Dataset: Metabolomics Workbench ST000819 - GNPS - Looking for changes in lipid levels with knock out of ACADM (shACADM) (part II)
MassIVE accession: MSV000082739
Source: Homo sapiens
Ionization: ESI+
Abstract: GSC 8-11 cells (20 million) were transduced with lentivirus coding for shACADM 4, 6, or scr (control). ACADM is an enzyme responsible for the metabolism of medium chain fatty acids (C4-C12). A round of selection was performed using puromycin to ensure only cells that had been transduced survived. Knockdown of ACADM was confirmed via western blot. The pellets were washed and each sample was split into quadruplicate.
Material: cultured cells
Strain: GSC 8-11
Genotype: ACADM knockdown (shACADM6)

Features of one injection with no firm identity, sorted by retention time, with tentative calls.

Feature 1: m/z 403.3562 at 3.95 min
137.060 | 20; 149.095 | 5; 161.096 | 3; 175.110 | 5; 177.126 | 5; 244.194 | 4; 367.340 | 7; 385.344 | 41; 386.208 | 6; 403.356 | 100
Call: Ion C27H47O2+, likely [M+H]+ of C27H46O2; structure open. Confidence 0.76.
Chance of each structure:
5% 5Alpha-Cholestan-3Beta-Ol-6-One, CC(C)CCCC(C)C1CCC2C3CC(=O)C4CC(O)CCC4(C)C3CCC12C as [M+H]+
4% Cholestane-3,5,6-triol, CC(C)CCCC(C)C1CCC2C3CC(O)C4(O)CC(O)CCC4(C)C3CCC12C as [M+H-H2O]+
3% CC(C)CCCC(C)C1CCC2C3C(=O)CC4CCCCC4(C)C3(O)CCC12C as [M+H]+
88% something else
Peaks:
137.060 C8H9O2+
149.095 C10H13O+
161.096 C11H13O+
177.126 C12H17O+
385.344 C27H45O+
403.356 precursor

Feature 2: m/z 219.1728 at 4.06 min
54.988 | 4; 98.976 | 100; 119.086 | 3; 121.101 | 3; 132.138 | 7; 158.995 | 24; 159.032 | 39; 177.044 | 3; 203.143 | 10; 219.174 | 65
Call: Best ion formula, uncertain: C15H23O+. This spectrum alone may not be enough to confirm it. Some main peaks are unassigned, so the spectrum may be mixed.

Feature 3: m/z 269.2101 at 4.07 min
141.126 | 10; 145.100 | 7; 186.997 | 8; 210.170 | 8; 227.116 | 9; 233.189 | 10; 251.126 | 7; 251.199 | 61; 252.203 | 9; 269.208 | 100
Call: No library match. Formula candidates: C16H29O3+ (34% of fragment height). Under C16H29O3+: main product ions: 251.199 C16H27O2+, 233.189 C16H25O+, 145.100 C11H13+, 141.126 C9H17O+. Mass differences fit 2 H2O to 233.189.

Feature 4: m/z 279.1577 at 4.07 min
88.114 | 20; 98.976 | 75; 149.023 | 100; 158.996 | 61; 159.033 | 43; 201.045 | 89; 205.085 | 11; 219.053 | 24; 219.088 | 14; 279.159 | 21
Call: Likely calcium adduct ion: CaC10H27N2O4+. Confidence 0.73.

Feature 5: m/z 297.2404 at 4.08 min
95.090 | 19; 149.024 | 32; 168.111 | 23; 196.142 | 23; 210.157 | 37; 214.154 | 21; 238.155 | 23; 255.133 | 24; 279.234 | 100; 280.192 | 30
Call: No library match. No confident formula.

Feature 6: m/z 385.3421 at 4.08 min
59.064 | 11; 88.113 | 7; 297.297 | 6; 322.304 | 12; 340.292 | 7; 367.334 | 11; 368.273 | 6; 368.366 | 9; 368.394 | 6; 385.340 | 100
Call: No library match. No confident formula.

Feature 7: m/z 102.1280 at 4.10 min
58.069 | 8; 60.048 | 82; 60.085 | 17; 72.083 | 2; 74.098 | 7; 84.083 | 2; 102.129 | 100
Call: Best ion formula, uncertain: C6H16N+.

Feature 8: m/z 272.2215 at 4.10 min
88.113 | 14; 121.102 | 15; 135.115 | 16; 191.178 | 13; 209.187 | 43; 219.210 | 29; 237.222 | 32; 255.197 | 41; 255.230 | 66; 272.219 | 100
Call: Best ion formula, uncertain: C15H30NO3+. Another ion of the same compound would help confirm this.

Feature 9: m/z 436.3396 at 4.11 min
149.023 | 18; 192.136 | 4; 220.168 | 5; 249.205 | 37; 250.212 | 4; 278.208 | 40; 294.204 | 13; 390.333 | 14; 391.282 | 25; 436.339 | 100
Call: The ion is C26H46NO4+. This scan alone may not settle the call. Confidence 0.91.
Peaks:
149.023 C8H5O3+
220.168 C14H22NO+
249.205 C13H29O4+
390.333 C25H44NO2+
391.282 C24H39O4+
436.339 precursor

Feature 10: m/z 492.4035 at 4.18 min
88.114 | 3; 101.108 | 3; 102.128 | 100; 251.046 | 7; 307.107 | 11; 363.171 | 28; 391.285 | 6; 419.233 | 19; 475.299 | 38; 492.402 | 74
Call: Best ion formula, uncertain: C30H54NO4+. This spectrum alone may not be enough to confirm it. Confidence 0.65.
Peaks:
391.285 C24H39O4+
492.402 precursor

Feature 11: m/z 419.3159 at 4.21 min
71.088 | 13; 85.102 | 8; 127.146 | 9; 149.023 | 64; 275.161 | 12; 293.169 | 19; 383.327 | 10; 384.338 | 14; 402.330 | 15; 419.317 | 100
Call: Ion C26H43O4+, likely [M+H]+ of C26H42O4; structure open.

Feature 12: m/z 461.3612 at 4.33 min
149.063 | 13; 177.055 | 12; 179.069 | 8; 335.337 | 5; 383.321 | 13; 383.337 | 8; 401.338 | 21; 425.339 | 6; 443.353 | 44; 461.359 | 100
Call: Ion C29H49O4+, likely [M+H]+ of C29H48O4; structure open. Confidence 0.76.
Peaks:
177.055 C10H9O3+
401.338 C27H45O2+
425.339 C29H45O2+
443.353 C29H47O3+
461.359 precursor

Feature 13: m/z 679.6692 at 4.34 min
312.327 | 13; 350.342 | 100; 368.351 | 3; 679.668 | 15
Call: Best ion formula, uncertain: C43H87N2O3+. Confidence 0.72.
Peaks:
312.327 C20H42NO+
350.342 C23H44NO+
679.668 precursor

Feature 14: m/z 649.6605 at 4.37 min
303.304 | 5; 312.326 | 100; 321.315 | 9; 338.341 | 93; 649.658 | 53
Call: Best ion formula, uncertain: C42H85N2O2+. Confidence 0.62.
Peaks:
303.304 C22H39+
312.326 C20H42NO+
321.315 C22H41O+
338.341 C22H44NO+
649.658 precursor

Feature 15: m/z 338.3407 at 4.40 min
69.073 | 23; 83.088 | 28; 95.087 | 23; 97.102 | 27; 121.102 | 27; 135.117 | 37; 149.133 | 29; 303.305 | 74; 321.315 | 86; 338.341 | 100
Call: A weak lead: FA 22:1 amide, C22H43NO, [M+H]+. Confidence 0.51.
Peaks:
97.102 C7H13+
121.102 C9H13+
135.117 C10H15+
149.133 C11H17+
303.305 C22H39+
321.315 C22H41O+
338.341 precursor
